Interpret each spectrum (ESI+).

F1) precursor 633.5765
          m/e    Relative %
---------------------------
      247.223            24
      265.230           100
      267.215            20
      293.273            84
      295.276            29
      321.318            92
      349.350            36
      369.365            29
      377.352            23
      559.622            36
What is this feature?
Best ion formula, uncertain: C41H77O4+. A better scan would help confirm this. It comes off at 4360 s.

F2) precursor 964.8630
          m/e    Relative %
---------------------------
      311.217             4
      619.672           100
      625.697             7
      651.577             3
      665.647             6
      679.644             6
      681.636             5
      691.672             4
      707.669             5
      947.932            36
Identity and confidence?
Best ion formula, uncertain: C63H114NO5+. It comes off at 4368 s.

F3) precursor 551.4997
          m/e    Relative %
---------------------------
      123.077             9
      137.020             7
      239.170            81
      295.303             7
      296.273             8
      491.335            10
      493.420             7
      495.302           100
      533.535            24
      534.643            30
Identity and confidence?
Ion formula C35H67O4+; adduct and structure open. A better scan would help confirm this. It comes off at 4330 s.

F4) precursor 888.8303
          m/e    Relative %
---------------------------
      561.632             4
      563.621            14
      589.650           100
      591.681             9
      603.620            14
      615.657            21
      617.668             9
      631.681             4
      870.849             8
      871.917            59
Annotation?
Best ion formula, uncertain: C57H110NO5+. A better scan would help confirm this. It comes off at 4350 s.

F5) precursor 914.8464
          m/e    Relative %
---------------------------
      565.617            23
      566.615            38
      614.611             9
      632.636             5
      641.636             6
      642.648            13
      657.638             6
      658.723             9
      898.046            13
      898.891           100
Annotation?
Best ion formula, uncertain: C59H112NO5+. A better scan would help confirm this. Much of the strong signal is not assigned to this ion. It comes off at 4375 s.

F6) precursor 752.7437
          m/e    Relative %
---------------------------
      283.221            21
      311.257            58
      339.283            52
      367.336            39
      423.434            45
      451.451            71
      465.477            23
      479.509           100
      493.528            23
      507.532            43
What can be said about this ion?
Best ion formula, uncertain: C48H98NO4+. It comes off at 4358 s.

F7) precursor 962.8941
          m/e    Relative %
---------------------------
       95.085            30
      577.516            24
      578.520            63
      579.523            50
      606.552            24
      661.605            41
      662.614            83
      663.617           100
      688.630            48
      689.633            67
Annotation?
Best ion formula, uncertain: C61H118NO6+. The selected precursor is its M+2 isotope peak. It comes off at 4389 s.

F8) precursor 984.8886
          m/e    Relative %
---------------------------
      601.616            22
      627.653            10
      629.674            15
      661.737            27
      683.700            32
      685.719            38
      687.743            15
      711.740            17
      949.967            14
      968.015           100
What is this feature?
Best ion formula, uncertain: C63H118NO6+. It comes off at 4372 s.

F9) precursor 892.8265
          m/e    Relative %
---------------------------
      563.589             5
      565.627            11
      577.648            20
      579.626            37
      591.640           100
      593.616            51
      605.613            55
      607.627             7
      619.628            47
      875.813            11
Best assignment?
Ion formula C56H110NO6+; adduct and structure open. A better scan would help confirm this. It comes off at 4338 s.

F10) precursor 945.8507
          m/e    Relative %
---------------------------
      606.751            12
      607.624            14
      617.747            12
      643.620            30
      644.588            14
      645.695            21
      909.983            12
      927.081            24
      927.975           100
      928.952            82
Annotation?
Best ion formula, uncertain: C59H113N2O6+. Another ion of the same compound would help confirm this. It comes off at 4320 s.

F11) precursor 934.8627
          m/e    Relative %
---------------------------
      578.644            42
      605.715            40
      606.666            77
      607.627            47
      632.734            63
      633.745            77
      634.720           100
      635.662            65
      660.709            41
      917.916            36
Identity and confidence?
Best ion formula, uncertain: C59H114NO6+. The selected precursor is its M+2 isotope peak. It comes off at 4355 s.

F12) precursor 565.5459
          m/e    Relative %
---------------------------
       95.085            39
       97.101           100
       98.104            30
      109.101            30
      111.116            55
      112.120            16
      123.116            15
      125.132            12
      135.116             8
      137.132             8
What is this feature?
Fragments with one fitting formula: 123.116 C9H15+, 111.116 C8H15+, 109.101 C8H13+, 97.101 C7H13+, 95.085 C7H11+. No formula scored well. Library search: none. It comes off at 4345 s.

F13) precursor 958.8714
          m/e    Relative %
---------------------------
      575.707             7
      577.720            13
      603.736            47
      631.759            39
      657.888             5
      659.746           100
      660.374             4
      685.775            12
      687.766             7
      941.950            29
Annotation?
Best ion formula, uncertain: C61H116NO6+. A better scan would help confirm this. It comes off at 4355 s.

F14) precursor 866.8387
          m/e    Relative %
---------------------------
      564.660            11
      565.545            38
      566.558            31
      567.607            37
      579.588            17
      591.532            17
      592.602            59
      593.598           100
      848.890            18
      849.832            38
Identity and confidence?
Best ion formula, uncertain: C55H110NO5+. The selected precursor is its M+2 isotope peak. It comes off at 4382 s.

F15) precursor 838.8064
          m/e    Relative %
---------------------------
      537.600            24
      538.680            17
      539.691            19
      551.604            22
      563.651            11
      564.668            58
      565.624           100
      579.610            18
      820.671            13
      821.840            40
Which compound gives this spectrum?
Best ion formula, uncertain: C53H106NO5+. The selected precursor is its M+2 isotope peak. It comes off at 4345 s.

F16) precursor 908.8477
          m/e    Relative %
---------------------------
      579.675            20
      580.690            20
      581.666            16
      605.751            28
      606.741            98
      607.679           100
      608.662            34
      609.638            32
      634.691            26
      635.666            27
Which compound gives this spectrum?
Best ion formula, uncertain: C57H112NO6+. The selected precursor is its M+2 isotope peak. It comes off at 4354 s.

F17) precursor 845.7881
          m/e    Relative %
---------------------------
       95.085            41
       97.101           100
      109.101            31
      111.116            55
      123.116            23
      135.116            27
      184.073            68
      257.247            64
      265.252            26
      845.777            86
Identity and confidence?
Fragments with one fitting formula: 135.116 C10H15+, 111.116 C8H15+, 109.101 C8H13+, 97.101 C7H13+, 95.085 C7H11+. No formula scored well. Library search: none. It comes off at 4351 s.

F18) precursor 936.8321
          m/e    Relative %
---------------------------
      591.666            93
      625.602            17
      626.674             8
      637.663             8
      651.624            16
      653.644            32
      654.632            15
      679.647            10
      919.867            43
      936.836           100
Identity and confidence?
Best ion formula, uncertain: C61H110NO5+. A better scan would help confirm this. Estimated probability 0.78. It comes off at 4327 s.

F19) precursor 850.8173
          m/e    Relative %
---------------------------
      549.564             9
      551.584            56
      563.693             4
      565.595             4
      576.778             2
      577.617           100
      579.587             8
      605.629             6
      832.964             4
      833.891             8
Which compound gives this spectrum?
Best ion formula, uncertain: C54H108NO5+. A better scan would help confirm this. It comes off at 4367 s.

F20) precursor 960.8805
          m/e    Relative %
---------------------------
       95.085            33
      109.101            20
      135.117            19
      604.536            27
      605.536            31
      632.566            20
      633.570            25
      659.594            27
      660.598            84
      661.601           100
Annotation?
Ion formula C61H116NO6+; adduct and structure open. The selected precursor is its M+2 isotope peak. It comes off at 4358 s.

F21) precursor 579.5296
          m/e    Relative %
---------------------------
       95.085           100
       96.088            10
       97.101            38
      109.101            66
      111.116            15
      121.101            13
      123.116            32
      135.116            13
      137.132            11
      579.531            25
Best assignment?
Best ion formula, uncertain: C37H71O4+. It comes off at 4387 s.

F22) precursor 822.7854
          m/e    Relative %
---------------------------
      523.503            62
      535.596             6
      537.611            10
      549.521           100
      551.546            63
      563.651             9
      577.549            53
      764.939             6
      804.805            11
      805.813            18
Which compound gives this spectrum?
Ion C52H104NO5+, likely [M+NH4]+ of C52H100O5; structure open. It comes off at 4329 s.

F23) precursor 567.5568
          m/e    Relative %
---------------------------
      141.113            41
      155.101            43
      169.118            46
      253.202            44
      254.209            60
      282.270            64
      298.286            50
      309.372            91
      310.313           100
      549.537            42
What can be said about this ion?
Best ion formula, uncertain: C39H71N2+. A better scan would help confirm this. It comes off at 4387 s.

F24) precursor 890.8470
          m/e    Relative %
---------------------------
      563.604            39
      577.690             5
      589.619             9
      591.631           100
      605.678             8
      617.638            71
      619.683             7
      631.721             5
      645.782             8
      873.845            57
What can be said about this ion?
Best ion formula, uncertain: C57H112NO5+. A better scan would help confirm this. Estimated probability 0.72. It comes off at 4381 s.

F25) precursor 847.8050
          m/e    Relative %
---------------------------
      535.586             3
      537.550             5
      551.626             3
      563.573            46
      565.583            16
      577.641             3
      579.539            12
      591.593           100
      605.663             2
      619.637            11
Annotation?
Best ion formula, uncertain: C55H107O5+. A better scan would help confirm this. It comes off at 4386 s.

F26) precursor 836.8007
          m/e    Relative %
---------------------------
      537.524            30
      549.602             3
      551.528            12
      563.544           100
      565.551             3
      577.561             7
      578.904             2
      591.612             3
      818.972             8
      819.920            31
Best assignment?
Ion formula C53H106NO5+; adduct and structure open. It comes off at 4341 s.

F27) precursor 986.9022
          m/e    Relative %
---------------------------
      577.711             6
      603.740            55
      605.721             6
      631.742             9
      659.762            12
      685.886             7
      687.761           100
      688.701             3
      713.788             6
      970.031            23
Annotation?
Best ion formula, uncertain: C63H120NO6+. A better scan would help confirm this. Estimated probability 0.87. It comes off at 4389 s.

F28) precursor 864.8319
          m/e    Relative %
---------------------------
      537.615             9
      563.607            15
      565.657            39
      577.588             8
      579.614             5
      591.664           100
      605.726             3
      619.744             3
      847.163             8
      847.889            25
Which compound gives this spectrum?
Best ion formula, uncertain: C55H110NO5+. Estimated probability 0.55. It comes off at 4381 s.

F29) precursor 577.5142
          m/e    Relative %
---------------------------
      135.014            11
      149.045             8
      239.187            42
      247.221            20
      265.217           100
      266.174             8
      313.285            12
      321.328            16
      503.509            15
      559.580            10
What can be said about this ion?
Best ion formula, uncertain: C37H69O4+. A better scan would help confirm this. It comes off at 4354 s.

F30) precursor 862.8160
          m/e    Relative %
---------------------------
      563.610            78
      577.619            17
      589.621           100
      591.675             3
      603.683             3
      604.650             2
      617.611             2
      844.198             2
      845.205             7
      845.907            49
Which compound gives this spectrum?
Best ion formula, uncertain: C55H108NO5+. A better scan would help confirm this. It comes off at 4342 s.

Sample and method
Source: Homo sapiens
Instrument: LTQ Orbitrap Velos
Run details: time: 7 hours; material: Calu-3 2B4 cells; method: lipidomics, positive mode; treatment: MERS-CoV delta4b mutant infection
Dataset: Human Calu-3 cell lipidome response to an icMERS coronavirus
MassIVE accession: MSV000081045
